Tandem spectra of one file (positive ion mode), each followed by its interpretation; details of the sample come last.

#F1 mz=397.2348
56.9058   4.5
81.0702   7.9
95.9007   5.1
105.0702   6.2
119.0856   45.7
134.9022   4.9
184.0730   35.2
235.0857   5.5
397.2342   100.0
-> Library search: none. Formula candidates: C18H38O7P+ (67% of fragment height). Small ions: 119.0856 C9H11+, 105.0702 C8H9+, 81.0702 C6H9+. Elutes at 6.7 min.

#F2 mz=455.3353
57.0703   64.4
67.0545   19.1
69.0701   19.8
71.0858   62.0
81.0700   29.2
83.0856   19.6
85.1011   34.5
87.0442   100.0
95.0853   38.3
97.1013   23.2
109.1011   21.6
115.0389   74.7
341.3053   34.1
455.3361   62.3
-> Best ion formula, uncertain: C26H47O6+. Elutes at 6.8 min.
Annotated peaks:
57.0703 C4H9+
67.0545 C5H7+
69.0701 C5H9+
71.0858 C5H11+
81.0700 C6H9+
83.0856 C6H11+
85.1011 C6H13+
87.0442 C4H7O2+
95.0853 C7H11+
97.1013 C7H13+
109.1011 C8H13+
115.0389 C5H7O3+
341.3053 C21H41O3+
455.3361 C26H47O6+ precursor

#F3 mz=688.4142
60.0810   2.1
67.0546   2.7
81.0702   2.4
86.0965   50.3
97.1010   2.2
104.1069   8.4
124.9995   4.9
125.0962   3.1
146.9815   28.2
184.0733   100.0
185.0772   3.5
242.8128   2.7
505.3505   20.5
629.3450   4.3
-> Best ion formula, uncertain: C33H64NNaO10P+. Class: Glycerophospholipids. Estimated probability 0.65. Elutes at 6.8 min.
Annotated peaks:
86.0965 C5H12N+
104.1069 C5H14NO+
146.9815 C2H5NaO4P+

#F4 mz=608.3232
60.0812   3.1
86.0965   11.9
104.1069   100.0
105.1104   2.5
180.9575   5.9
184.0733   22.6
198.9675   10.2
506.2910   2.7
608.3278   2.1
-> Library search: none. No confident formula. Small ions: 104.1069 C5H14NO+, 86.0965 C5H12N+. Often a marker: 104.1069 (choline); isomers are possible. Elutes at 6.9 min.

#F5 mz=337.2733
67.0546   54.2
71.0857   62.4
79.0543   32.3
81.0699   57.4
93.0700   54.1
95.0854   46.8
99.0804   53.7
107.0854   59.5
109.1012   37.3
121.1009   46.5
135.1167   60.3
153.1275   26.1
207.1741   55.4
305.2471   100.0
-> Tentatively the lipid FA 20:3;O methyl ester (C21H36O3, [M+H]+). Estimated probability 0.52. Elutes at 6.9 min.
Annotated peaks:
67.0546 C5H7+
71.0857 C5H11+
79.0543 C6H7+
81.0699 C6H9+
93.0700 C7H9+
95.0854 C7H11+
99.0804 C6H11O+
107.0854 C8H11+
109.1012 C8H13+
121.1009 C9H13+
135.1167 C10H15+
153.1275 C10H17O+
207.1741 C14H23O+
305.2471 C20H33O2+

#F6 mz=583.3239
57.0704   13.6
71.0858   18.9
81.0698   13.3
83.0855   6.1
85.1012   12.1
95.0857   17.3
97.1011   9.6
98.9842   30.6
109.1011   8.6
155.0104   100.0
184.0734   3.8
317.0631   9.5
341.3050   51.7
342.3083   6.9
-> Probably LPI 18:0, C27H53O12P, as [M+H-H2O]+. Estimated probability 0.81. Elutes at 6.6 min.
Annotated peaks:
57.0704 C4H9+
71.0858 C5H11+
81.0698 C6H9+
83.0855 C6H11+
85.1012 C6H13+
95.0857 C7H11+
97.1011 C7H13+
98.9842 H4O4P+
109.1011 C8H13+
155.0104 C3H8O5P+
317.0631 C9H18O10P+
341.3050 C21H41O3+

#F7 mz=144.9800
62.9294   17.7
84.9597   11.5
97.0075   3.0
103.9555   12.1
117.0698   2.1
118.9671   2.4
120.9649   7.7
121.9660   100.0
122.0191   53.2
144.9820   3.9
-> Likely inorganic or metal-containing ion. Estimated probability 0.80. Elutes at 6.6 min.

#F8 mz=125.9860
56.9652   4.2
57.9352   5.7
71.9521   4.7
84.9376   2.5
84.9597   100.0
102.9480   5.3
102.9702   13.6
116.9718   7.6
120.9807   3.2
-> Likely inorganic or metal-containing ion. Estimated probability 0.80. Elutes at 6.8 min.

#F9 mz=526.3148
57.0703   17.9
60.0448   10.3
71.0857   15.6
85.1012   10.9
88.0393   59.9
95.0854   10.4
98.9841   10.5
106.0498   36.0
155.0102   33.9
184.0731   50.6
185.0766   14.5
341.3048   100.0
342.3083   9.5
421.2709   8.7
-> Tentatively the lipid LPS 18:0 (C24H48NO9P, [M+H]+). Estimated probability 0.92. Elutes at 6.8 min.
Annotated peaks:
57.0703 C4H9+
60.0448 C2H6NO+
71.0857 C5H11+
85.1012 C6H13+
88.0393 C3H6NO2+
95.0854 C7H11+
98.9841 H4O4P+
106.0498 C3H8NO3+
155.0102 C3H8O5P+
184.0731 C5H15NO4P+
341.3048 C21H41O3+
421.2709 C21H42O6P+

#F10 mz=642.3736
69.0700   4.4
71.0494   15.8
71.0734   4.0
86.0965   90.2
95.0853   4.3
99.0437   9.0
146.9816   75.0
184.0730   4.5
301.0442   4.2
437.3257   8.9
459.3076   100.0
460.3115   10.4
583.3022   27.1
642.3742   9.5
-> Best ion formula, uncertain: C31H58NNaO9P+. Elutes at 6.8 min.
Annotated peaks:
69.0700 C5H9+
71.0494 C4H7O+
86.0965 C5H12N+
95.0853 C7H11+
99.0437 C5H7O2+
146.9816 C2H5NaO4P+
301.0442 C10H15NaO7P+
437.3257 C26H45O5+
583.3022 C28H49NaO9P+
642.3742 C31H58NNaO9P+ precursor

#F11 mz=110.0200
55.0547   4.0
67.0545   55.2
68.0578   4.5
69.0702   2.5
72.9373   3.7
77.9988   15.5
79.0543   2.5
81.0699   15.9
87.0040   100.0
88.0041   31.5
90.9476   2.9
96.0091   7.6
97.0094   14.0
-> Likely magnesium adduct ion: MgC2H4N3O+. This scan alone may not settle the call. Estimated probability 0.89. Elutes at 6.6 min.

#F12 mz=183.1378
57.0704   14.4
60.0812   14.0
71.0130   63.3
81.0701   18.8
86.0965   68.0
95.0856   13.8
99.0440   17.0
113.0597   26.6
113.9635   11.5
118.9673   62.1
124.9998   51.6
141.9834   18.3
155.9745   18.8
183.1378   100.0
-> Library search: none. No confident formula. Small ions: 113.0597 C6H9O2+, 99.0440 C5H7O2+, 95.0856 C7H11+, 81.0701 C6H9+, 71.0130 C3H3O2+, 60.0812 C3H10N+, 57.0704 C4H9+. Elutes at 6.9 min.

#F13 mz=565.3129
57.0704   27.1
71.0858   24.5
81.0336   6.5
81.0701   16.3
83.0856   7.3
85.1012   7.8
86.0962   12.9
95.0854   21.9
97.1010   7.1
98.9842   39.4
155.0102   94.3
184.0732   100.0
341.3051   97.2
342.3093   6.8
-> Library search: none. No confident formula. Small ions: 97.1010 C7H13+, 95.0854 C7H11+, 86.0962 C5H12N+, 85.1012 C6H13+, 83.0856 C6H11+, 81.0701 C6H9+, 81.0336 C5H5O+, 71.0858 C5H11+, 57.0704 C4H9+. Elutes at 6.7 min.

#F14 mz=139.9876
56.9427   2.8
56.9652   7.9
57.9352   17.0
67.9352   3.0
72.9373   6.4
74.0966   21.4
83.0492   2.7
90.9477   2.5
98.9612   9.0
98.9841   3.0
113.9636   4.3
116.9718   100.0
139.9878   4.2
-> Likely inorganic or metal-containing ion. Estimated probability 0.80. Elutes at 6.7 min.

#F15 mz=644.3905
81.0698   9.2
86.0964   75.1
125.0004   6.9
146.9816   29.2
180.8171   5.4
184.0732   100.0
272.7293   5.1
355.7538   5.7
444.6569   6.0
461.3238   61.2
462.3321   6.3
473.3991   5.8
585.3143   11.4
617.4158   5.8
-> Best ion formula, uncertain: C31H60NNaO9P+. Estimated probability 0.74. Elutes at 6.7 min.
Annotated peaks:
81.0698 C6H9+
86.0964 C5H12N+
146.9816 C2H5NaO4P+
461.3238 C26H46NaO5+
585.3143 C28H51NaO9P+

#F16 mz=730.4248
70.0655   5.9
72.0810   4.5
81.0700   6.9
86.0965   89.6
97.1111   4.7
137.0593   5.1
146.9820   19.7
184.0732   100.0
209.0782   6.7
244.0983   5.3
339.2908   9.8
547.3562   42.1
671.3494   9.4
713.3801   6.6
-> Best ion formula, uncertain: C35H66NNaO11P+. Estimated probability 0.89. Elutes at 6.7 min.
Annotated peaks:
70.0655 C4H8N+
72.0810 C4H10N+
81.0700 C6H9+
86.0965 C5H12N+
137.0593 C8H9O2+
146.9820 C2H5NaO4P+
209.0782 C9H14NaO4+
547.3562 C32H52O5P+

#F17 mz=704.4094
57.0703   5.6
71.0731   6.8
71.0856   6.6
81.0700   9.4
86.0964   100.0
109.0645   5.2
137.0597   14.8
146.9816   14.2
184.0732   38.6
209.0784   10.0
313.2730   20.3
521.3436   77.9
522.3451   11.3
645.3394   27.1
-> Tentatively the lipid PC 25:1;O3 (C33H64NO11P, [M+Na]+). Estimated probability 0.57. Elutes at 6.5 min.
Annotated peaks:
57.0703 C4H9+
71.0856 C5H11+
81.0700 C6H9+
86.0964 C5H12N+
109.0645 C7H9O+
137.0597 C8H9O2+
146.9816 C2H5NaO4P+
209.0784 C9H14NaO4+
313.2730 C19H37O3+
521.3436 C28H50NaO7+
645.3394 C30H55NaO11P+

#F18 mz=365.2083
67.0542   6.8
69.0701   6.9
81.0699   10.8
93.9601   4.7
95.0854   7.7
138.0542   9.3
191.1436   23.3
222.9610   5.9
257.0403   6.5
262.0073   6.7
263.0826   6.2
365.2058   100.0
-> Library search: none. No confident formula. Small ions: 95.0854 C7H11+, 81.0699 C6H9+, 69.0701 C5H9+, 67.0542 C5H7+. Elutes at 6.6 min.

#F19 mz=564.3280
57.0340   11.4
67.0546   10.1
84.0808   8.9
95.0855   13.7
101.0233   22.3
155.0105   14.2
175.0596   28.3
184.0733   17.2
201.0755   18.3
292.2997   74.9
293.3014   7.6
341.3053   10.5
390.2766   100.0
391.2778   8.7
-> Likely formula C27H50NO9P ([M+H]+, ion C27H51NO9P+). This scan alone may not settle the call. Estimated probability 0.70. Elutes at 6.6 min.
Annotated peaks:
57.0340 C3H5O+
67.0546 C5H7+
84.0808 C5H10N+
95.0855 C7H11+
101.0233 C4H5O3+
155.0105 C3H8O5P+
175.0596 C7H11O5+
184.0733 C5H15NO4P+
201.0755 C9H13O5+
292.2997 C20H38N+
341.3053 C21H41O3+
390.2766 C20H41NO4P+

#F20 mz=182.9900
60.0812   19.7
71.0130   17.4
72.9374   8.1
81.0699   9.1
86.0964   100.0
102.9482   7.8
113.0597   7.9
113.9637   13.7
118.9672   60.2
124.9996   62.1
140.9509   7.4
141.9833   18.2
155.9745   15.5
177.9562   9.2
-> Likely inorganic or metal-containing ion. Estimated probability 0.80. Elutes at 6.8 min.

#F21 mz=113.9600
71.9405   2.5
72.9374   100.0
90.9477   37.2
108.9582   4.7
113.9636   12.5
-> Likely inorganic or metal-containing ion. Estimated probability 0.80. Elutes at 6.9 min.

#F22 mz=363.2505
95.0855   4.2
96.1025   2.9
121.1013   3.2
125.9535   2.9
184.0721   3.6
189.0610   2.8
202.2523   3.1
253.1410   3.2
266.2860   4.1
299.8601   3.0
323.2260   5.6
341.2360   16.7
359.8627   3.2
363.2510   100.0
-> Best ion formula, uncertain: C20H36NaO4+. This scan alone may not settle the call. Elutes at 6.7 min.

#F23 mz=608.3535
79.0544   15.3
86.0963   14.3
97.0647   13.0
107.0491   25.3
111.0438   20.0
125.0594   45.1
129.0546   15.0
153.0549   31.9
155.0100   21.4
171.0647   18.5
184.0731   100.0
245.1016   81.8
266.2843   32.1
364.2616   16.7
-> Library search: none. Formula candidates: C29H55NO10P+ (100% of fragment height). Small ions: 153.0549 C8H9O3+, 129.0546 C6H9O3+, 125.0594 C7H9O2+, 111.0438 C6H7O2+, 107.0491 C7H7O+, 97.0647 C6H9O+, 86.0963 C5H12N+, 79.0544 C6H7+. Elutes at 6.6 min.

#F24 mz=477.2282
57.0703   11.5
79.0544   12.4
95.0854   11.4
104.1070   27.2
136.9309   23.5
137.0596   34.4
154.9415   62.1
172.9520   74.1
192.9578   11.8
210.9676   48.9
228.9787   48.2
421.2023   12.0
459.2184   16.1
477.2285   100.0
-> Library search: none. No confident formula. Losses from the precursor: H2O to 459.2184. Small ions: 104.1070 C5H14NO+, 95.0854 C7H11+, 79.0544 C6H7+, 57.0703 C4H9+. Often a marker: 104.1070 (choline); isomers are possible. Elutes at 6.8 min.

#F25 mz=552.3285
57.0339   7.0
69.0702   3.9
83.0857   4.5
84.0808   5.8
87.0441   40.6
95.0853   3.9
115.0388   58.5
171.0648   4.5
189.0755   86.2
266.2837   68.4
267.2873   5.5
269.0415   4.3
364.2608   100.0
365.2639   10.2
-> Best ion formula, uncertain: C26H51NO9P+. Estimated probability 0.58. Elutes at 6.5 min.
Annotated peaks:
57.0339 C3H5O+
83.0857 C6H11+
84.0808 C5H10N+
87.0441 C4H7O2+
115.0388 C5H7O3+
171.0648 C8H11O4+
189.0755 C8H13O5+
266.2837 C18H36N+
269.0415 C8H14O8P+
364.2608 C18H39NO4P+

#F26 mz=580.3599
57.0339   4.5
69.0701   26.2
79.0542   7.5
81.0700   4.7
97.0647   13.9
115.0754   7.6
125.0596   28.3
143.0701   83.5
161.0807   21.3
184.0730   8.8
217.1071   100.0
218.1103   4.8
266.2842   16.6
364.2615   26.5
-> Best ion formula, uncertain: C28H55NO9P+. Elutes at 6.7 min.
Annotated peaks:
57.0339 C3H5O+
69.0701 C5H9+
79.0542 C6H7+
81.0700 C6H9+
97.0647 C6H9O+
115.0754 C6H11O2+
125.0596 C7H9O2+
143.0701 C7H11O3+
161.0807 C7H13O4+
184.0730 C5H15NO4P+
217.1071 C10H17O5+
266.2842 C18H36N+
364.2615 C18H39NO4P+

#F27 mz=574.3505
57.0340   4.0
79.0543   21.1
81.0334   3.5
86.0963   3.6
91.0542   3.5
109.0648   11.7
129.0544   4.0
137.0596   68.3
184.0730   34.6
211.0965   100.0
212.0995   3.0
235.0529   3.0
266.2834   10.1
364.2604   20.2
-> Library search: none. Formula candidates: C36H48NO5+ (88% of fragment height). Small ions: 109.0648 C7H9O+, 79.0543 C6H7+. Elutes at 6.7 min.

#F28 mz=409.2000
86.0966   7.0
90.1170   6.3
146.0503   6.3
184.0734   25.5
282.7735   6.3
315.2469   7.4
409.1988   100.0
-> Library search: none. Formula candidates: C17H33N2O7S+ (57% of fragment height). Small ions: 86.0966 C5H12N+. Elutes at 6.6 min.

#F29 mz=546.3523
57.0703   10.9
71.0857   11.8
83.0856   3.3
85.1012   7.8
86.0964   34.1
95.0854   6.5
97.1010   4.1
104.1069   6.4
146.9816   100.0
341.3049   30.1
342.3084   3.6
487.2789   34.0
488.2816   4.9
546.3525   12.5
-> Likely formula C26H54NO7P ([M+Na]+, ion C26H54NNaO7P+). Class: Glycerophospholipids. Estimated probability 1.00. Elutes at 6.7 min.
Annotated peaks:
57.0703 C4H9+
71.0857 C5H11+
85.1012 C6H13+
86.0964 C5H12N+
95.0854 C7H11+
97.1010 C7H13+
104.1069 C5H14NO+
146.9816 C2H5NaO4P+
341.3049 C21H41O3+
487.2789 C23H45NaO7P+
546.3525 C26H54NNaO7P+ precursor

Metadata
Sample origin: Mus musculus
Acquired on: Q Exactive
Study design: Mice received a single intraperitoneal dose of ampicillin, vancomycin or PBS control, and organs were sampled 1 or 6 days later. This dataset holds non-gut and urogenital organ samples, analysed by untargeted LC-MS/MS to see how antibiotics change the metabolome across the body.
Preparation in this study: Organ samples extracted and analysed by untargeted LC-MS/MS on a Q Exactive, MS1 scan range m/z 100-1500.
Sex: female
Material: thymus
Data set: ABX 3D Mouse Plates 22-28
Keywords: 3DMouse
